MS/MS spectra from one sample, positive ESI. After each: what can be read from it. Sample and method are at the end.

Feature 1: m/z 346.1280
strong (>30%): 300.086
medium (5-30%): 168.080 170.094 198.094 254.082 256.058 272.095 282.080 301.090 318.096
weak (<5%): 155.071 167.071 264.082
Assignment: Likely formula C18H19NO6 ([M+H]+, ion C18H20NO6+). Confidence 0.79. RT = 2.8 min.
Peaks: 155.071: C8H11O3+; 167.071: C9H11O3+; 168.080: C12H10N+; 254.082: C15H12NO3+ (loss of C3H8O3); 300.086: C16H14NO5+ (loss of C2H6O); 318.096: C16H16NO6+ (loss of C2H4)

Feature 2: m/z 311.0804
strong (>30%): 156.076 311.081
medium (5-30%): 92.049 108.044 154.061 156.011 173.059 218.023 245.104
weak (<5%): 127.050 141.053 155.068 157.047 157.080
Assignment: Likely Sulfadimethoxine, COc1cc(NS(=O)(=O)c2ccc(N)cc2)nc(OC)n1 (C12H14N4O4S, [M+H]+). Likely class: Benzene and substituted derivatives. Confidence 0.79. RT = 2.8 min.
Peaks: 92.049: C6H6N+ (*c1ccc(N)cc1); 108.044: C6H6NO+; 127.050: C5H7N2O2+; 154.061: C6H8N3O2+ (*Nc1cc(OC)nc(OC)n1); 156.011: C6H6NO2S+ (*S(=O)(=O)c1ccc(N)cc1); 156.076: C6H10N3O2+ (*Nc1cc(OC)nc(OC)n1); 218.023: C6H8N3O4S+ (*S(=O)(=O)Nc1cc(OC)nc(OC)n1); 245.104: C12H13N4O2+ (loss of H2O2S); 311.081: C12H15N4O4S+ precursor
Ranked candidates for C12H14N4O4S [M+H]+: Sulfadimethoxine, COc1cc(NS(=O)(=O)c2ccc(N)cc2)nc(OC)n1: 0.79; sulphamoprine, COc1cc(OC)nc(NS(=O)(=O)c2ccc(N)cc2)n1: 0.09; Sulfadoxine, COc1ncnc(NS(=O)(=O)c2ccc(N)cc2)c1OC: 0.05; something else: 0.07

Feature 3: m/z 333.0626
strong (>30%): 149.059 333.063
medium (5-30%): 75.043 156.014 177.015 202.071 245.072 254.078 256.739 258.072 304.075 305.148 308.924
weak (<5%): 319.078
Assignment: Likely Sulfadimethoxine, COc1cc(NS(=O)(=O)c2ccc(N)cc2)nc(OC)n1 (C12H14N4O4S, [M+Na]+). Likely class: Benzene and substituted derivatives. This ion alone may not settle the call. Confidence 0.74. RT = 2.9 min.
Peaks: 75.043: C3H7O2+; 149.059: C9H9O2+; 177.015: C7H6NaO4+; 202.071: C9H11N2NaO2+•; 245.072: C11H14N2NaOS+ (loss of CN2O3); 254.078: C11H11N4NaO2+•; 333.063: C12H14N4NaO4S+ precursor
